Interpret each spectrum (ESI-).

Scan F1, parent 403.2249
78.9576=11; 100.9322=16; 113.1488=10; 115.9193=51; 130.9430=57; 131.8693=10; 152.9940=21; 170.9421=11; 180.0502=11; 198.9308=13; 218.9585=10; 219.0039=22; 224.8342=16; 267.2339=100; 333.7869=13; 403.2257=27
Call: Tentative composition C20H36O6P-. Some main peaks are unassigned, so the spectrum may be mixed. The spectrum may be mixed. Observed at 9.8 min. Collision energy 40.

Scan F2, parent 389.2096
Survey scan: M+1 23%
152.9953=19 = C3H6O5P-; 218.7864=12; 218.8117=41; 253.2172=100 = C16H29O2-; 321.2049=12; 381.3620=6; 389.2115=16 = C19H34O6P- (precursor)
Call: [M-H]- of C19H35O6P; a weak lead is CCCCCCC=CCCCCCCCC(=O)OCC1COP(=O)(O)O1 or something close to it. Estimated probability 0.55. Observed at 9.7 min. Collision energy 40.
Structure candidates for C19H35O6P [M-H]-, most likely first: CCCCCCC=CCCCCCCCC(=O)OCC1COP(=O)(O)O1, p=0.55; none of these, p=0.45

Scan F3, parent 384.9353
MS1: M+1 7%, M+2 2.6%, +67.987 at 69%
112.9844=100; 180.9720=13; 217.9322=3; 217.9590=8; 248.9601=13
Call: Reads as salt cluster ion (C6O6F9Na2-). Estimated probability 0.96. Observed at 9.7 min. Collision energy 40.

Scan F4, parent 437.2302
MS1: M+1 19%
78.9580=22 = O3P-; 110.9837=18 = CH4O4P-; 143.8235=12; 164.9267=14; 231.1479=12; 269.2118=100 = C16H29O3-; 296.7000=13; 369.2010=14 = C16H34O7P- loss of C4H4O; 404.0473=16; 437.2345=39
Call: Tentative composition C20H38O8P-. A better scan would help confirm this. Estimated probability 0.70. Observed at 9.7 min. Collision energy 40.

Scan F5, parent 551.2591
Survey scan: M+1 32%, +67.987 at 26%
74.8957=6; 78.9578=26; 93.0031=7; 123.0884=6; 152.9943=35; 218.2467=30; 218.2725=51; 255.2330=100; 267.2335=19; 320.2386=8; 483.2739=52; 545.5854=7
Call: Tentative composition C23H45NaO11P-. This ion alone may not settle the call. Observed at 9.7 min. Collision energy 40.

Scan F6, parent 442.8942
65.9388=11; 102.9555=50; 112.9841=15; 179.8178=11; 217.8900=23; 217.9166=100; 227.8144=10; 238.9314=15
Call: Reads as inorganic or metal-containing ion. Estimated probability 0.65. The spectrum may be mixed. Observed at 9.7 min. Collision energy 40.

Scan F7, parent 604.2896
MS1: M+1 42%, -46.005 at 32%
78.9578=62 = O3P-; 101.8605=7; 150.9792=7 = C3H4O5P-; 152.9946=100 = C3H6O5P-; 171.0070=7; 267.2323=54 = C17H31O2-; 307.9997=9; 421.2381=11 = C27H33O4-; 560.2969=31 = C27H47NO9P- loss of CO2; 604.2843=10 = C28H47NO11P- (precursor)
Call: Tentative composition C28H47NO11P-. Class: Glycerophospholipids. Estimated probability 0.74. Observed at 9.7 min. Collision energy 40.

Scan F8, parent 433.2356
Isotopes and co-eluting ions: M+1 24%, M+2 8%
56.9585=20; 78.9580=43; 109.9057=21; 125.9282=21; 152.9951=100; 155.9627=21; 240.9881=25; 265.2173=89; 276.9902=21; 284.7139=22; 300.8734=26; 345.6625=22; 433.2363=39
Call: Probably LPA 18:2, C21H39O7P, as [M-H]-. Observed at 9.8 min. Collision energy 40.

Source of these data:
Species: Edwardsiella tarda
MS platform: Agilent 6470A
Strain: ATCC 15947
Material: Bacterial cells
Medium: M9 minimal medium
Treatment: exogenous L-arginine
Time: 5 h
Sample: sample source: Wild-type
Data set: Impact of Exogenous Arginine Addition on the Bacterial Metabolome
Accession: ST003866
